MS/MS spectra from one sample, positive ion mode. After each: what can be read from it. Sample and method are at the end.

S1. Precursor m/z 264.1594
major: 264.1598 [C15H22NO3+ (precursor)]
minor: 246.1129 246.1499 [C15H20NO2+] 204.1375 [C13H18NO+] 86.0602 [C4H8NO+] 219.1130 247.1096 228.1387 [C15H18NO+] 218.1180 [C13H16NO2+] 218.1542 [C14H20NO+] 202.0868 [C12H12NO2+] 202.1227 [C13H16NO+] 228.1020 97.0647 [C6H9O+]
Call: C15H22NO3+; most likely C15H21NO3 as [M+H]+. No structure assigned. Observed at 150 s.

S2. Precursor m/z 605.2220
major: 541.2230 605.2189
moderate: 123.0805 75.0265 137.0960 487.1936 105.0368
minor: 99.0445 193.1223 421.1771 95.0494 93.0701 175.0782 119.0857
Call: Low-mass fragments fit 137.0960 C9H13O+, 123.0805 C8H11O+, 119.0857 C9H11+, 99.0445 C5H7O2+, 95.0494 C6H7O+, 93.0701 C7H9+. Formula: undetermined. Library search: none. Observed at 150 s.

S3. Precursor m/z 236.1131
major: 159.0653 [C7H11O4+]
moderate: 218.1173
minor: 190.1218 218.1533
Call: Likely triacetin, CC(=O)OCC(COC(C)=O)OC(C)=O (C9H14O6, [M+NH4]+). Observed at 111 s.
Chance of each structure for C9H14O6 [M+NH4]+: triacetin, CC(=O)OCC(COC(C)=O)OC(C)=O 0.80; 1,1-diacetyloxypropan-2-yl acetate, CC(=O)OC(C)C(OC(C)=O)OC(C)=O 0.04; none of these 0.16

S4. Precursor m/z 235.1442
major: 235.1439 [C13H19N2O2+ (precursor)]
moderate: 203.0814 161.0710 [C9H9N2O+]
minor: 217.1342 [C13H17N2O+] 217.1046 151.0867 [C8H11N2O+] 177.1019 [C10H13N2O+] 175.0860 [C10H11N2O+] 136.0627 115.0752 [C6H11O2+] 190.0854 [C11H12NO2+] 178.1095 176.1063 [C11H14NO+] 105.0696 [C8H9+]
Call: The ion is C13H19N2O2+. Observed at 147 s.

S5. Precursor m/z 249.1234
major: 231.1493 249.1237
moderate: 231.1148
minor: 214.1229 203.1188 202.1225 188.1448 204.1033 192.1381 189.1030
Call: Ion formula probably C13H17N2O3+. Observed at 151 s.

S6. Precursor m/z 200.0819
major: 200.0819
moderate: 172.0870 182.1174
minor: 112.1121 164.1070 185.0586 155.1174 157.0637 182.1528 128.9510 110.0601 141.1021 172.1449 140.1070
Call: C11H10N3O+; most likely C11H9N3O as [M+H]+. No structure assigned. Observed at 155 s.

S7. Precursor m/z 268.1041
major: 136.0618 [C5H6N5+ protonated adenine]
moderate: 268.1020 [C10H14N5O4+ (precursor)]
minor: 209.1288 181.0971 [C9H13N2O2+] 209.0915 250.1451
Call: Likely Adenosine, Nc1ncnc2c1ncn2C1OC(CO)C(O)C1O (C10H13N5O4, [M+H]+). Observed at 57 s.
Chance of each structure for C10H13N5O4 [M+H]+: Adenosine, Nc1ncnc2c1ncn2C1OC(CO)C(O)C1O 0.80; none of these 0.20

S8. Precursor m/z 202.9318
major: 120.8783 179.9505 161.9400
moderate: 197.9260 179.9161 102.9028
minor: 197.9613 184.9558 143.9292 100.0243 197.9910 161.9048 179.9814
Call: Reads as inorganic or metal-containing ion. Observed at 42 s.

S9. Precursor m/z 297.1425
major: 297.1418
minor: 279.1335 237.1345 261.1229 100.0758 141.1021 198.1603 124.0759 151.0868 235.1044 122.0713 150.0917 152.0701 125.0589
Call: The ion is C12H22N2NaO5+. Another ion of the same compound would help confirm this. Observed at 111 s.

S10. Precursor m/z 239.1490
major: 89.0597 [C4H9O2+ (*CCOCCO)]
moderate: 133.0859
minor: 221.1296 126.0914 177.1123 [C8H17O4+ (*CCOCCOCCOCCO)] 151.0968
Call: Likely pentaethylene glycol, OCCOCCOCCOCCOCCO (C10H22O6, [M+H]+). Likely class: Organooxygen compounds. Observed at 147 s.
Chance of each structure for C10H22O6 [M+H]+: pentaethylene glycol, OCCOCCOCCOCCOCCO 0.83; none of these 0.17

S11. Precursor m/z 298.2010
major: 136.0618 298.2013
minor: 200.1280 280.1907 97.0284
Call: Ion formula probably C16H28NO4+. This scan alone may not settle the call. Observed at 151 s.

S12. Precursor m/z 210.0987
major: 210.0982 [C8H12N5O2+ (precursor)]
moderate: 195.0751 [C7H9N5O2+•]
minor: 192.1012 192.1370 192.0757 193.0716 [C8H9N4O2+] 194.0676 [C7H8N5O2+] 150.0911 164.1068 152.0704 148.0754 174.0906 167.0802 136.0752
Call: C8H12N5O2+; most likely C8H11N5O2 as [M+H]+. No structure assigned. Observed at 134 s.
Chance of each structure for C8H11N5O2 [M+H]+: 2-amino-6-methoxy-7,9-dimethylpurin-8-one, COc1nc(N)nc2c1n(C)c(=O)n2C 0.08; 8-hydroxy-6-imino-1,3,9-trimethylpurin-2-one, Cn1c(=N)c2nc(O)n(C)c2n(C)c1=O 0.05; none of these 0.87

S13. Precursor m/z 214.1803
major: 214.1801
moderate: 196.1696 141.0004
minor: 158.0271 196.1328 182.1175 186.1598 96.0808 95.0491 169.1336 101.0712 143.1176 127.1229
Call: The ion is C12H24NO2+. Observed at 58 s.

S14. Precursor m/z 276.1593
major: 276.1602 [C16H22NO3+ (precursor)]
minor: 258.1499 [C16H20NO2+] 259.1082 258.1292 216.1390 [C14H18NO+] 230.1545 [C15H20NO+] 120.0808 [C8H10N+] 114.0914 [C6H12NO+] 188.1064 [C12H14NO+] 217.0989 212.0489 136.0764 [C8H10NO+] 146.0116 112.1119 [C7H14N+]
Call: Ion formula probably C16H22NO3+. Observed at 154 s.
Chance of each structure for C16H21NO3 [M+H]+: Annotine, CC12CC34C5CCCN3CC=CC4(O)C1CC5OC2=O 0.30; O=C1CC2=C(CCCN3CCC4=CCC(O)CC423)CO1 0.03; none of these 0.67

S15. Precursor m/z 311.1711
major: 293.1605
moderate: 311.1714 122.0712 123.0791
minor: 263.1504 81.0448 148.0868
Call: Mass differences fit H2O to 293.1605. Tentative formulas, best first: C14H23N4O4+ (score 0.72, explains 100%). If right, neutral C14H22N4O4, [M+H]+. Under C14H23N4O4+: fragment formulas: 293.1605 C14H21N4O3+, 263.1504 C13H19N4O2+, 122.0712 C6H8N3+. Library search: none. Observed at 115 s.

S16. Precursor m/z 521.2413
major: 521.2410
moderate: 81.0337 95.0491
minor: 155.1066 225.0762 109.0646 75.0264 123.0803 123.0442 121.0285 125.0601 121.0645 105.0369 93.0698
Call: Low-mass fragments fit 155.1066 C9H15O2+, 125.0601 C7H9O2+, 123.0803 C8H11O+, 123.0442 C7H7O2+, 109.0646 C7H9O+, 95.0491 C6H7O+, 93.0698 C7H9+, 81.0337 C5H5O+. Tentative formulas, best first: C24H41O10S+ (score 0.17, explains 100%). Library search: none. Observed at 148 s.

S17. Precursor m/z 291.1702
major: 273.1596 [C16H21N2O2+] 291.1707 [C16H23N2O3+ (precursor)]
minor: 255.1493 202.1227
Call: Tentatively Procaterol, CCC(NC(C)C)C(O)c1ccc(O)c2nc(O)ccc12 or a related isomer (C16H22N2O3, [M+H]+). Observed at 122 s.
Chance of each structure for C16H22N2O3 [M+H]+: Procaterol, CCC(NC(C)C)C(O)c1ccc(O)c2nc(O)ccc12 0.39; CC1CC23NC4CCN2C(=O)CCC32C(CC(=O)C42)C1O (in silico) 0.03; none of these 0.58

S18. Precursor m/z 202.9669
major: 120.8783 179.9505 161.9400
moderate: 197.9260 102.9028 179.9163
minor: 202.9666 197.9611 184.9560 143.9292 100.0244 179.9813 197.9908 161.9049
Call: Reads as inorganic or metal-containing ion. Observed at 42 s.

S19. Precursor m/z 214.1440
major: 214.1432 [C11H20NO3+ (precursor)]
moderate: 196.1331 [C11H18NO2+] 136.1121 [C9H14N+] 141.0004 119.0855 [C9H11+] 154.1227 [C9H16NO+] 158.0271 133.1011
minor: 178.1227 [C11H16NO+] 142.0863 [C7H12NO2+] 196.0964 95.0492 [C6H7O+] 122.0602 95.0854 [C7H11+]
Call: C11H20NO3+; most likely C11H19NO3 as [M+H]+. No structure assigned. Observed at 139 s.

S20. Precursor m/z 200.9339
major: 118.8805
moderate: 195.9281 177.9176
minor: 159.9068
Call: Reads as inorganic or metal-containing ion. Observed at 43 s.

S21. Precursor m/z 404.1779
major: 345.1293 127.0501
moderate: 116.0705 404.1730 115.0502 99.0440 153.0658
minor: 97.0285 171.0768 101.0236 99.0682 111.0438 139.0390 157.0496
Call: Low-mass fragments fit 153.0658 C7H9N2O2+, 127.0501 C5H7N2O2+, 116.0705 C5H10NO2+, 115.0502 C4H7N2O2+, 99.0440 C5H7O2+, 97.0285 C5H5O2+. Formula: undetermined. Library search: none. Observed at 59 s.

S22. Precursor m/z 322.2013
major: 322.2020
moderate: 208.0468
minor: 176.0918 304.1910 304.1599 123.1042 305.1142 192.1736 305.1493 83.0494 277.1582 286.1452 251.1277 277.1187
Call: Ion formula probably C18H28NO4+. This spectrum alone may not be enough to confirm it. Observed at 142 s.

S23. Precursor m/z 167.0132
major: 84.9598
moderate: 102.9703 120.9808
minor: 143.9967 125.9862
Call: Reads as inorganic or metal-containing ion. Observed at 43 s.

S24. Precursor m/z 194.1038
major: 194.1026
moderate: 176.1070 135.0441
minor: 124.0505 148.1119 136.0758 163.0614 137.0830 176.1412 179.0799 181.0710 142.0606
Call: Ion formula probably C8H12N5O+. Observed at 137 s.

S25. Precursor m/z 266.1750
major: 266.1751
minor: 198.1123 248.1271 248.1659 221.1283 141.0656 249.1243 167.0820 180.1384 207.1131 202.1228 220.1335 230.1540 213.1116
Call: Ion formula probably C15H24NO3+. Observed at 149 s.

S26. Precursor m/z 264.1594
major: 264.1599 [C15H22NO3+ (precursor)]
minor: 150.1279 [C10H16N+] 246.1485 [C15H20NO2+] 177.1019 86.0965 [C5H12N+] 247.1084 246.1302 222.1120 [C12H16NO3+] 205.0977 246.1100 219.1142 142.0865 [C7H12NO2+] 204.1395 148.0757 [C9H10NO+]
Call: C15H22NO3+; most likely C15H21NO3 as [M+H]+. No structure assigned. Observed at 125 s.

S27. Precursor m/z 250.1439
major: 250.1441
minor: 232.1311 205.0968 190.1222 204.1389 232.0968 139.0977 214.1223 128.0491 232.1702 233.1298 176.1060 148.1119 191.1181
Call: Ion formula probably C14H20NO3+. Observed at 124 s.

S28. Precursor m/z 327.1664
major: 309.1553 [C14H21N4O4+] 327.1663 [C14H23N4O5+ (precursor)] 122.0713 [C6H8N3+]
moderate: 123.0790 [C6H9N3+•]
minor: 279.1454 [C13H19N4O3+] 81.0441 148.0871
Call: Ion formula probably C14H23N4O5+. Observed at 52 s.

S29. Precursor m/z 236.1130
major: 159.0652 [C7H11O4+]
moderate: 218.1159
minor: 177.1025 219.1133 191.1183 200.1062 190.1226
Call: Likely triacetin, CC(=O)OCC(COC(C)=O)OC(C)=O (C9H14O6, [M+NH4]+). Likely class: Glycerolipids. Observed at 60 s.
Chance of each structure for C9H14O6 [M+NH4]+: triacetin, CC(=O)OCC(COC(C)=O)OC(C)=O 0.78; none of these 0.22

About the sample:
Source given for the study: environmental samples
Mass spectrometer: Q Exactive
Study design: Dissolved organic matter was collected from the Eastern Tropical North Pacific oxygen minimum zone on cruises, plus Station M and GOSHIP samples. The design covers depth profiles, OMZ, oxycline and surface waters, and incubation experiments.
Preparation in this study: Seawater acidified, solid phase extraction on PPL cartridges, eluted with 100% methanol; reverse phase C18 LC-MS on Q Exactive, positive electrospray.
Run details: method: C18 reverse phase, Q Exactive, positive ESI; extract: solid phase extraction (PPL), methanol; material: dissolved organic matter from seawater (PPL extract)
Data set: Lab ETNP 2017 and 2018
